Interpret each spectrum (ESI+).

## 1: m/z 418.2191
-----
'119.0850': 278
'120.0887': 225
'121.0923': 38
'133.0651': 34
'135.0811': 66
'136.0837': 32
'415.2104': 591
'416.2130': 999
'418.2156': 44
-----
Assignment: Fragments with one fitting formula: 135.0811 C9H11O+, 119.0850 C9H11+. Eluted at 0.6 min.

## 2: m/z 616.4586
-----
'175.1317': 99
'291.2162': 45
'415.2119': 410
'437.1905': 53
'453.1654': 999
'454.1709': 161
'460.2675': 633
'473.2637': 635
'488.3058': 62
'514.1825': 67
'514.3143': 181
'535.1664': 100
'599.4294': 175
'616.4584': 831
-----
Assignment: Tentative composition C30H66NO11+. This scan alone may not settle the call. Some main peaks are unassigned, so the spectrum may be mixed. Eluted at 0.6 min.

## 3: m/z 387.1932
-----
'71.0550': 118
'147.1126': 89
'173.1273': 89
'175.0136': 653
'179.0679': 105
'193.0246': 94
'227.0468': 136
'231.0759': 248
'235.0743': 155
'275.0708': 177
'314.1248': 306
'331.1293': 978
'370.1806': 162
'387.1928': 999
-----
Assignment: Mass differences fit C4H8 to 331.1293. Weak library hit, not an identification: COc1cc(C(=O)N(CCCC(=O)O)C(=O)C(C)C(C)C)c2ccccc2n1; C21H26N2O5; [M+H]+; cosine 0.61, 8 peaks. Eluted at 0.7 min.

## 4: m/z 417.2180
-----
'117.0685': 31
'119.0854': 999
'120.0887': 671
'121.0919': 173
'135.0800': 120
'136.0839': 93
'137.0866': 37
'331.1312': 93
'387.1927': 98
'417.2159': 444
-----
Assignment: Fragments with one fitting formula: 119.0854 C9H11+. Ranked ion formulas (unconfirmed): C26H29N2O3+, score 0.10. Eluted at 0.7 min.

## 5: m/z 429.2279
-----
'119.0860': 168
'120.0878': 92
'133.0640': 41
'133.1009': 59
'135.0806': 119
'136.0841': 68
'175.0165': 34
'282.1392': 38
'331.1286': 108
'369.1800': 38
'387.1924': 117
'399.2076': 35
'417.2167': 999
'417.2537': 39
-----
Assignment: Tentative composition C25H33O6+. This scan alone may not settle the call. Some main peaks are unassigned, so the spectrum may be mixed. Eluted at 0.7 min.

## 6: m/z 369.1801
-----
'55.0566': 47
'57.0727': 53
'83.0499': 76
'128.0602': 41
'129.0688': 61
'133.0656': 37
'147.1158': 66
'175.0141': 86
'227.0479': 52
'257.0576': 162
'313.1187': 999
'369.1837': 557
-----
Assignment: Mass differences fit C4H8 to 313.1187. Fragments with one fitting formula: 147.1158 C11H15+, 83.0499 C5H7O+. Eluted at 0.8 min.

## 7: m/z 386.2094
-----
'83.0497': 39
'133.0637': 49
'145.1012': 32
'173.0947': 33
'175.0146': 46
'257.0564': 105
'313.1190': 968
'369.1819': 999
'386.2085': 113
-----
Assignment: Tentative composition C19H33NO5P+. Eluted at 0.9 min.
Annotated peaks: 133.0637 C9H9O+ | 175.0146 C6H8O4P+ | 257.0564 C11H14O5P+ | 313.1190 C15H22O5P+ | 369.1819 C19H30O5P+ | 386.2085 C19H33NO5P+ (precursor)

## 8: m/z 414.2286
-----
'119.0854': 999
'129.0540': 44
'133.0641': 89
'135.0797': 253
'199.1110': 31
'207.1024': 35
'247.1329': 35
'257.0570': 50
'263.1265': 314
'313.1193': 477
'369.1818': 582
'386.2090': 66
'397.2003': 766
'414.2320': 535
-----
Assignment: Mass differences fit NH3 to 397.2003. Fragments with one fitting formula: 119.0854 C9H11+. Eluted at 0.9 min.

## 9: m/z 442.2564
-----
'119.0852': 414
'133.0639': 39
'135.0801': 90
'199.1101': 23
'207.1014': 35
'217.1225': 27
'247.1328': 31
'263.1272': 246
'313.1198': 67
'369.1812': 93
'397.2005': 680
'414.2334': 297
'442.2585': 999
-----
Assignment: Tentative composition C26H36NO5+. Eluted at 0.9 min.
Annotated peaks: 119.0852 C9H11+ | 133.0639 C9H9O+ | 135.0801 C9H11O+ | 207.1014 C12H15O3+ | 247.1328 C15H19O3+ | 263.1272 C15H19O4+ | 397.2005 C24H29O5+ | 442.2585 C26H36NO5+ (precursor)

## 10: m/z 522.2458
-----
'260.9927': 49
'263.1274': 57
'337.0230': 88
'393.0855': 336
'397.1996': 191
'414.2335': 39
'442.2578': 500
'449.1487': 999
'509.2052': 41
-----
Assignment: Ranked ion formulas (unconfirmed): C25H41NNaO7S+, score 0.17; C30H36NO7+, score 0.16. Eluted at 0.9 min.

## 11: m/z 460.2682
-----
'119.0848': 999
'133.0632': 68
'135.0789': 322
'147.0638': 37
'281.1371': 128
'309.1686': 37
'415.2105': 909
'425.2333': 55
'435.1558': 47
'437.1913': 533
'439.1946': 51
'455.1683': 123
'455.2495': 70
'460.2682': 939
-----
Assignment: Tentative composition C26H38NO6+. Eluted at 1.0 min.
Annotated peaks: 119.0848 C9H11+ | 133.0632 C9H9O+ | 135.0789 C9H11O+ | 281.1371 C15H21O5+ | 415.2105 C24H31O6+ | 425.2333 C26H33O5+ | 460.2682 C26H38NO6+ (precursor)

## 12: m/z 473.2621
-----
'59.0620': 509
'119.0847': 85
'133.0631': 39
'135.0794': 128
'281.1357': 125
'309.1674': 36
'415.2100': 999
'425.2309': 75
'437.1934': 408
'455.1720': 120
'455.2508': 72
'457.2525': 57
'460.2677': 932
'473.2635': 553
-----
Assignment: Tentative composition C22H43NaO7P+. Another ion of the same compound would help confirm this. Some main peaks are unassigned, so the spectrum may be mixed. Eluted at 1.0 min.

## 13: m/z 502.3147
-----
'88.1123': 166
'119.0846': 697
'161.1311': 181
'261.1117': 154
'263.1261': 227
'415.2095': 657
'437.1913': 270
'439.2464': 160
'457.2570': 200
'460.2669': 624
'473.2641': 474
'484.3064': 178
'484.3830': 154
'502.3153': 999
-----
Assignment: Tentative composition C29H44NO6+. Eluted at 1.0 min.
Annotated peaks: 88.1123 C5H14N+ | 119.0846 C9H11+ | 161.1311 C12H17+ | 261.1117 C15H17O4+ | 263.1261 C15H19O4+ | 415.2095 C24H31O6+ | 439.2464 C27H35O5+ | 457.2570 C27H37O6+ | 460.2669 C26H38NO6+ | 484.3064 C29H42NO5+ | 502.3153 C29H44NO6+ (precursor)

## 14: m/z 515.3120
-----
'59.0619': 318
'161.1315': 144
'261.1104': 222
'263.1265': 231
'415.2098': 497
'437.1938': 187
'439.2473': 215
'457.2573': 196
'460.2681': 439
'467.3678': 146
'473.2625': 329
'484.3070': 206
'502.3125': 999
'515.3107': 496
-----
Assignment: Mass differences fit C3H6 to 473.2625. Fragments with one fitting formula: 161.1315 C12H17+. Eluted at 1.0 min.

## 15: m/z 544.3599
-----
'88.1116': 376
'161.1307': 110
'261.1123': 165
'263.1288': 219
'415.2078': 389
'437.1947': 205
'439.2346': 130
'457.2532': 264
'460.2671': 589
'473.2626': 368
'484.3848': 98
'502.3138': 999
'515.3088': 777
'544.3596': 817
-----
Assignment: Mass differences fit C3H6 to 502.3138. Fragments with one fitting formula: 88.1116 C5H14N+. Eluted at 1.0 min.

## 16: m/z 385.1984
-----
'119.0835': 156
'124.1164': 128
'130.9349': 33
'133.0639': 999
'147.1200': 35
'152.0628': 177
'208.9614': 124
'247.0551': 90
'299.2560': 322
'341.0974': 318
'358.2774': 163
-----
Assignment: Tentative composition C23H29O5+. This scan alone may not settle the call. Some main peaks are unassigned, so the spectrum may be mixed. Eluted at 1.0 min.

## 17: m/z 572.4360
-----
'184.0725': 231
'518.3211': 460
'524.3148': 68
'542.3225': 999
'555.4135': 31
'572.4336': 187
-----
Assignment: The ion is C28H62NO10+. This scan alone may not settle the call. Some main peaks are unassigned, so the spectrum may be mixed. Eluted at 1.1 min.

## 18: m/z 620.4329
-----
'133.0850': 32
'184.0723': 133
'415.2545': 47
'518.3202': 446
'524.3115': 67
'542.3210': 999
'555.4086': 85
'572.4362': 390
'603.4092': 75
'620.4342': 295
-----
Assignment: Tentative composition C32H62NO10+. This scan alone may not settle the call. Some main peaks are unassigned, so the spectrum may be mixed. Eluted at 1.1 min.

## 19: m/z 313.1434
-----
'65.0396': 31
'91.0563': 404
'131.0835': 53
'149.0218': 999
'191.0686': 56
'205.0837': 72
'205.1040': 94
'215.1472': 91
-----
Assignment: Tentatively Benzyl butyl phthalate, CCCCOC(=O)c1ccccc1C(=O)OCc1ccccc1 or a related isomer (C19H20O4, [M+H]+). This scan alone may not settle the call. Eluted at 1.1 min.
Ranked candidates for C19H20O4 [M+H]+: Benzyl butyl phthalate, CCCCOC(=O)c1ccccc1C(=O)OCc1ccccc1 42% | something else 58%
Annotated peaks: 149.0218 C8H5O3+ | 191.0686 C11H11O3+ | 205.0837 C12H13O3+

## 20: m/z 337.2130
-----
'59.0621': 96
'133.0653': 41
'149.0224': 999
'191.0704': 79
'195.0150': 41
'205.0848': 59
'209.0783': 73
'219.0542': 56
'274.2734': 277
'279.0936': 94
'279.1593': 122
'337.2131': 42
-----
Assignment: Tentative composition C18H34KO3+. Another ion of the same compound would help confirm this. Eluted at 1.1 min.

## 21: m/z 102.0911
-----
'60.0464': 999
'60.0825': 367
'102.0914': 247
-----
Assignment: Tentative composition C5H12NO+. Some main peaks are unassigned, so the spectrum may be mixed. Eluted at 1.2 min.

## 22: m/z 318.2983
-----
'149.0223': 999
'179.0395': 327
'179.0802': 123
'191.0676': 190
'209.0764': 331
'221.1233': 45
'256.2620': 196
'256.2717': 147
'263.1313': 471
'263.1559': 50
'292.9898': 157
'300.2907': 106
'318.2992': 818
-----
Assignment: Tentative composition C18H40NO3+. This scan alone may not settle the call. Eluted at 1.2 min.

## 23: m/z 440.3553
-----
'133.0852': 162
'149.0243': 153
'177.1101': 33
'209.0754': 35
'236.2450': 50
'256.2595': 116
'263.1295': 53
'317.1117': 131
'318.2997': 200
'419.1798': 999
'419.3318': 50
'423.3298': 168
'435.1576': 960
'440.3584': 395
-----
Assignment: Tentative composition C22H50NO7+. This scan alone may not settle the call. Some main peaks are unassigned, so the spectrum may be mixed. Eluted at 1.2 min.

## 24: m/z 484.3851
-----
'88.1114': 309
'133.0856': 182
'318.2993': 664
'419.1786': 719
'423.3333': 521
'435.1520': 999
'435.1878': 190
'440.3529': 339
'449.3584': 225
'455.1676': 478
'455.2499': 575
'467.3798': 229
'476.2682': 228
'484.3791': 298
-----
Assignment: Tentative composition C24H54NO8+. This scan alone may not settle the call. Some main peaks are unassigned, so the spectrum may be mixed. Eluted at 1.2 min.

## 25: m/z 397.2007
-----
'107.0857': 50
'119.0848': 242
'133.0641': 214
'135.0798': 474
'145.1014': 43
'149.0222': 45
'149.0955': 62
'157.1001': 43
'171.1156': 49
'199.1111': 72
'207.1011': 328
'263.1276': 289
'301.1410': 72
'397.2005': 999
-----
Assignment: Tentative composition C24H29O5+. Eluted at 1.2 min.
Ranked candidates for C24H30O6 [M+H-H2O]+: Dimethyldibenzylidene sorbitol, Cc1ccc(C2OC3COC(c4ccc(C)c(C)c4)OC3C(C(O)CO)O2)cc1C 10% | Cc1cc(C)cc(C2OC3COC(c4cc(C)cc(C)c4)OC3C(C(O)CO)O2)c1 3% | something else 87%
Annotated peaks: 107.0857 C8H11+ | 119.0848 C9H11+ | 133.0641 C9H9O+ | 135.0798 C9H11O+ | 145.1014 C11H13+ | 149.0222 C8H5O3+ | 149.0955 C10H13O+ | 157.1001 C12H13+ | 171.1156 C13H15+ | 199.1111 C14H15O+ | 207.1011 C12H15O3+ | 263.1276 C15H19O4+ | 301.1410 C18H21O4+ | 397.2005 C24H29O5+ (precursor)

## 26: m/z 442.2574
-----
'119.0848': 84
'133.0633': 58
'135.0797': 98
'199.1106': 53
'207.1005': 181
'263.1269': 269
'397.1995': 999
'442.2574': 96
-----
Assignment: Tentative composition C26H36NO5+. Eluted at 1.2 min.
Annotated peaks: 119.0848 C9H11+ | 133.0633 C9H9O+ | 135.0797 C9H11O+ | 199.1106 C14H15O+ | 207.1005 C12H15O3+ | 263.1269 C15H19O4+ | 397.1995 C24H29O5+ | 442.2574 C26H36NO5+ (precursor)

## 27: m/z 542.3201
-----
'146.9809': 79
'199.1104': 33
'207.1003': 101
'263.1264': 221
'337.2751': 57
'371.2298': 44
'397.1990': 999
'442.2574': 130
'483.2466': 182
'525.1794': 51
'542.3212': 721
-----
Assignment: Likely formula C26H50NO7P ([M+Na]+, ion C26H50NNaO7P+). Class: Glycerophospholipids. This scan alone may not settle the call. Eluted at 1.2 min.
Annotated peaks: 146.9809 C2H5NaO4P+ | 207.1003 C12H15O3+ | 371.2298 C18H37NaO4P+ | 483.2466 C23H41NaO7P+ | 542.3212 C26H50NNaO7P+ (precursor)

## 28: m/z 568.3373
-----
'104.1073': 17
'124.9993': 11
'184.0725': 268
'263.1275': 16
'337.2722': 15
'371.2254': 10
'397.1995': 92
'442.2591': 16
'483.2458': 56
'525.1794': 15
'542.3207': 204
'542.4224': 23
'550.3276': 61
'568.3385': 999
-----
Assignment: Likely the lipid LPC 22:6 (C30H50NO7P, [M+H]+). Eluted at 1.2 min.
Annotated peaks: 104.1073 C5H14NO+ | 124.9993 C2H6O4P+ | 184.0725 C5H15NO4P+ | 263.1275 C15H19O4+ | 337.2722 C21H37O3+ | 397.1995 C20H32NO5P+• | 483.2458 C25H40O7P+ | 542.3207 C28H49NO7P+ | 550.3276 C30H49NO6P+ | 568.3385 C30H51NO7P+ (precursor)

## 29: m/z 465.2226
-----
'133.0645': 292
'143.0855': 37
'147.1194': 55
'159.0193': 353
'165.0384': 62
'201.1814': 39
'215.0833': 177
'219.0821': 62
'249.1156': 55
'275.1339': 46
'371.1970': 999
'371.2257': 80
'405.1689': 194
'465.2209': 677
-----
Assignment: Tentative composition C26H34NaO6+. This scan alone may not settle the call. Eluted at 1.3 min.
Annotated peaks: 133.0645 C9H9O+ | 165.0384 C5H9O6+ | 219.0821 C7H16NaO6+ | 405.1689 C23H26NaO5+ | 465.2209 C26H34NaO6+ (precursor)

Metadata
Sample origin: Homo sapiens
Material: plasma
Title: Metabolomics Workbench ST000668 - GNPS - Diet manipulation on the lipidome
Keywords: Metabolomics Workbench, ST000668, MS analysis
